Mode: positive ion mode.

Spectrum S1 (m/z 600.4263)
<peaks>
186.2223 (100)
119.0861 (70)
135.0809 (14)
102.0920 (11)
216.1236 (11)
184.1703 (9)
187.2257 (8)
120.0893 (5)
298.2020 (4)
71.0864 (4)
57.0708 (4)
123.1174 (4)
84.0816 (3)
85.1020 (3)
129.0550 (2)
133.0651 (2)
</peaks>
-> Formula candidates: C36H58NO6+, score 0.75. Assuming C36H58NO6+: peaks explained: 298.2020 C16H28NO4+, 216.1236 C10H18NO4+, 186.2223 C12H28N+, 184.1703 C11H22NO+, 135.0809 C9H11O+, 119.0861 C9H11+, 71.0864 C5H11+. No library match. Retention time: 103 s.

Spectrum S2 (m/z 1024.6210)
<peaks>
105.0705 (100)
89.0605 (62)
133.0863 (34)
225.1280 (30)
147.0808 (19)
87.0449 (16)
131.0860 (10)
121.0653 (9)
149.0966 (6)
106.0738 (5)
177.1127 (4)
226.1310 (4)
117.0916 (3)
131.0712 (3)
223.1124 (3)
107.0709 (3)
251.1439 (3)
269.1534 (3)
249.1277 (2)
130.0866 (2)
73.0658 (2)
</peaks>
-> Small ions: 131.0860 C10H11+, 121.0653 C8H9O+, 105.0705 C8H9+, 89.0605 C4H9O2+, 87.0449 C4H7O2+. No confident formula. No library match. Retention time: 104 s.

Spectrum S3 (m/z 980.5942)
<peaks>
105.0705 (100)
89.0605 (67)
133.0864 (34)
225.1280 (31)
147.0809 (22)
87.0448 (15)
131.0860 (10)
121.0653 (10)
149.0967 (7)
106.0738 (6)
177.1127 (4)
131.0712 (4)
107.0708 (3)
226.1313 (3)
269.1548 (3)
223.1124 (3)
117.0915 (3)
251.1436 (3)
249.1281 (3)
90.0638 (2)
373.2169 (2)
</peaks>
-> Small ions: 149.0967 C10H13O+, 131.0860 C10H11+, 121.0653 C8H9O+, 105.0705 C8H9+, 89.0605 C4H9O2+, 87.0448 C4H7O2+. No confident formula. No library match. Retention time: 104 s.

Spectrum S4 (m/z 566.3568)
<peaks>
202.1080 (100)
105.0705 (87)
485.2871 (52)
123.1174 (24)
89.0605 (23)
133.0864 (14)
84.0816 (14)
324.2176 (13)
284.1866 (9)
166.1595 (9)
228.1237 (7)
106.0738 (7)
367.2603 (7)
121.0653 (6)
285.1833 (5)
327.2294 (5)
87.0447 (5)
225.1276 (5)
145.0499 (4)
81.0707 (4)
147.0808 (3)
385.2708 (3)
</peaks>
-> Small ions: 166.1595 C11H20N+, 133.0864 C6H13O3+, 121.0653 C8H9O+, 105.0705 C8H9+, 89.0605 C4H9O2+, 84.0816 C5H10N+. No confident formula. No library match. Retention time: 102 s.

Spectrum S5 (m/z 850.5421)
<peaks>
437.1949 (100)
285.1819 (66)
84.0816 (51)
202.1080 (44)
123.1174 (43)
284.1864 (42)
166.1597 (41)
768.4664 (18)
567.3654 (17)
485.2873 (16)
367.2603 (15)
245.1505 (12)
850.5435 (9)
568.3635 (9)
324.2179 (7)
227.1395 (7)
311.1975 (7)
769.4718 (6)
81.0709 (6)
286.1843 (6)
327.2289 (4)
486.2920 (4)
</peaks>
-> Small ions: 166.1597 C11H20N+, 84.0816 C5H10N+, 81.0709 C6H9+. No confident formula. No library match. Retention time: 98 s.

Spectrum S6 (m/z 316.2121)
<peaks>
102.0920 (100) C5H12NO+
216.1236 (74) C10H18NO4+
316.2125 (51) C16H30NO5+ (precursor)
123.1174 (30)
176.0924 (23) C7H14NO4+
80.9487 (16)
266.8939 (13)
159.0656 (9) C7H11O4+
217.1272 (7)
128.1074 (5) C7H14NO+
62.0610 (4) C2H8NO+
115.0395 (4) C5H7O3+
103.0952 (4)
272.1320 (4)
184.1703 (4)
98.1060 (3)
82.9457 (3)
85.0656 (3)
238.8984 (3)
81.0707 (3)
133.0499 (3)
84.0816 (2)
</peaks>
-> [M+H]+ of C16H29NO5; best candidate, uncertain: COC(=O)CCC(=O)OCCN1C(C)(C)CC(O)CC1(C)C. Class: Fatty Acyls. Retention time: 105 s.
Chance of each structure for C16H29NO5 [M+H]+: COC(=O)CCC(=O)OCCN1C(C)(C)CC(O)CC1(C)C: 0.60 | C=C(CC(=O)OC)OOCCN1C(C)(C)CC(O)CC1(C)C: 0.07 | COC(=O)CCC(=O)OCCN1C(C)(C)CCC(O)C1(C)C: 0.05 | something else: 0.28

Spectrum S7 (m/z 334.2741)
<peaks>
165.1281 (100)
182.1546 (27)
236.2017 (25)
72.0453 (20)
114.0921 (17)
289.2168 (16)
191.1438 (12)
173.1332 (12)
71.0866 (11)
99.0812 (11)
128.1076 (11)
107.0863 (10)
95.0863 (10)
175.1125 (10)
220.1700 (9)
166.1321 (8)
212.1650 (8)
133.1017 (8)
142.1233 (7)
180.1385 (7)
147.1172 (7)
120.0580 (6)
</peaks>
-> Precursor loses C2H7N to 289.2168. Formula candidates: C21H36NO2+, score 0.86. If right, neutral C21H35NO2, [M+H]+. Assuming C21H36NO2+: fragments: 289.2168 C19H29O2+, 236.2017 C15H26NO+, 220.1700 C14H22NO+, 212.1650 C12H22NO2+, 191.1438 C13H19O+, 182.1546 C11H20NO+, 180.1385 C11H18NO+, 175.1125 C12H15O+, 173.1332 C13H17+, 165.1281 C11H17O+, 147.1172 C11H15+, 142.1233 C8H16NO+, 133.1017 C10H13+, 128.1076 C7H14NO+, 114.0921 C6H12NO+, 107.0863 C8H11+, 99.0812 C6H11O+, 95.0863 C7H11+, 72.0453 C3H6NO+, 71.0866 C5H11+. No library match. Retention time: 104 s.

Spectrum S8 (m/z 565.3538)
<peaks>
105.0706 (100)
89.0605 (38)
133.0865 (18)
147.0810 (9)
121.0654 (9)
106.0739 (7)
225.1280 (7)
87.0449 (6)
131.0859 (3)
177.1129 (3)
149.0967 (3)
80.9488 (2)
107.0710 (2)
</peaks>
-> Small ions: 133.0865 C6H13O3+, 121.0654 C8H9O+, 105.0706 C8H9+, 89.0605 C4H9O2+, 87.0449 C4H7O2+. No confident formula. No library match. Retention time: 100 s.

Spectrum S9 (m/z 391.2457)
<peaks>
391.2467 (100) C21H36NaO5+ (precursor)
149.0238 (79) C8H5O3+
80.9487 (13)
71.0865 (9) C5H11+
363.2514 (8) C20H36NaO4+ (loss of CO)
167.0346 (7) C8H7O4+
57.0709 (6) C4H9+
150.0272 (4)
82.9457 (4)
296.8128 (4)
314.8226 (3)
335.1486 (2)
256.8653 (2)
123.1174 (2)
364.2539 (2)
164.9306 (2)
102.0920 (2)
</peaks>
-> Tentative composition C21H36NaO5+. The call may need more than this one scan. Retention time: 100 s.
Chance of each structure for C21H36O5 [M+Na]+: 1,2r-diacetoxy-4r-hydroxy-n-heptadeca-16-yne, C#CCCCCCCCCCCCC(O)CC(COC(C)=O)OC(C)=O: 0.05 | [(2R,4R)-2-acetyloxy-1-hydroxyheptadec-16-yn-4-yl] acetate, C#CCCCCCCCCCCCC(CC(CO)OC(C)=O)OC(C)=O: 0.05 | something else: 0.90

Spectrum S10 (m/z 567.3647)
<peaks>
202.1080 (100) C9H16NO4+
485.2873 (56) C24H41N2O8+ (loss of C6H10)
567.3660 (31) C30H51N2O8+ (precursor)
123.1173 (21)
324.2177 (13) C18H30NO4+
486.2905 (11)
84.0816 (11) C5H10N+
284.1863 (10) C15H26NO4+
166.1597 (8) C11H20N+
228.1238 (7) C11H18NO4+
203.1114 (7)
327.2283 (6) C17H31N2O4+
367.2602 (6) C20H35N2O4+
105.0705 (6) C8H9+
385.2687 (3)
53.9212 (3)
511.3025 (3)
81.0707 (3)
445.2552 (2)
145.0501 (2)
</peaks>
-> Likely formula C30H50N2O8 ([M+H]+, ion C30H51N2O8+). Retention time: 99 s.

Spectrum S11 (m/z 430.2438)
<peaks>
133.1017 (100) C10H13+
119.0861 (74) C9H11+
216.1237 (70) C10H18NO4+
123.1173 (22)
134.1049 (11)
159.0658 (11) C7H11O4+
80.9487 (10)
133.0655 (7) C9H9O+
120.0895 (7)
217.1272 (6)
115.0395 (5) C5H7O3+
135.0808 (5) C9H11O+
176.0923 (4) C7H14NO4+
244.8716 (4)
102.0920 (3)
242.1391 (3)
158.9645 (3)
81.0707 (3)
84.0816 (3)
202.1080 (2)
82.9457 (2)
430.2435 (2) C21H36NO8+ (precursor)
</peaks>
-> Tentative composition C21H36NO8+. This scan alone may not settle the call. Retention time: 97 s.
Chance of each structure for C21H35NO8 [M+H]+: COC(=O)CCC(=O)OCCN1C(C)(C)CC(OC(=O)CCC(=O)OC)CC1(C)C: 0.17 | CC1(C)CC(OC(=O)CCCC(=O)O)CC(C)(C)N1CCOC(=O)CCCC(=O)O (in silico): 0.04 | something else: 0.79

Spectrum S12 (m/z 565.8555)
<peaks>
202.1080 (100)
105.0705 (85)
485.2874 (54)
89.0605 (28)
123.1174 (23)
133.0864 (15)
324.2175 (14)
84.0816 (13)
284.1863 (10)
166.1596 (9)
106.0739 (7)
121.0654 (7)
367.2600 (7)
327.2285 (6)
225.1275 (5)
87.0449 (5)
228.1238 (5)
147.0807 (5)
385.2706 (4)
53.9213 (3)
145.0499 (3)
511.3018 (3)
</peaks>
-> Small ions: 166.1596 C11H20N+, 133.0864 C6H13O3+, 121.0654 C8H9O+, 105.0705 C8H9+, 89.0605 C4H9O2+, 87.0449 C4H7O2+, 84.0816 C5H10N+. No confident formula. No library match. Retention time: 101 s.

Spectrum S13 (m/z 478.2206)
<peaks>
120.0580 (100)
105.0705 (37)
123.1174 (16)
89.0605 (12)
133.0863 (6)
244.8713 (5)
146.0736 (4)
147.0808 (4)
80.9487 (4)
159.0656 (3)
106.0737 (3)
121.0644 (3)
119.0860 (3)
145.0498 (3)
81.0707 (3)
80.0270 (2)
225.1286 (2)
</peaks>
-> Small ions: 105.0705 C8H9+, 89.0605 C4H9O2+. No confident formula. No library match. Retention time: 103 s.

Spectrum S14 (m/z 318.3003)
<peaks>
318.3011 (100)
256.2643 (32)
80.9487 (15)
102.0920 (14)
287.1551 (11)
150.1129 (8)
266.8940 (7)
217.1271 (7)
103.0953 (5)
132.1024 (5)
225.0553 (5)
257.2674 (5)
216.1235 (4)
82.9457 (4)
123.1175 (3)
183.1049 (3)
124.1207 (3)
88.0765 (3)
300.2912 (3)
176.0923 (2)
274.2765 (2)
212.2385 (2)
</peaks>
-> Tentative composition C18H40NO3+. Retention time: 104 s.

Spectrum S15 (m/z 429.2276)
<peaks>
133.1017 (100) C10H13+
119.0862 (84) C9H11+
216.1238 (19)
134.1050 (8)
123.1174 (7)
120.0895 (6)
80.9487 (5)
159.0659 (3)
</peaks>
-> Tentative composition C25H33O6+. Retention time: 100 s.

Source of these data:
Species: Mus musculus
Instrument: Q Exactive Plus
This injection: material: cells; treatment: untreated control; strain: Neuro-2a; dose: 0
Title: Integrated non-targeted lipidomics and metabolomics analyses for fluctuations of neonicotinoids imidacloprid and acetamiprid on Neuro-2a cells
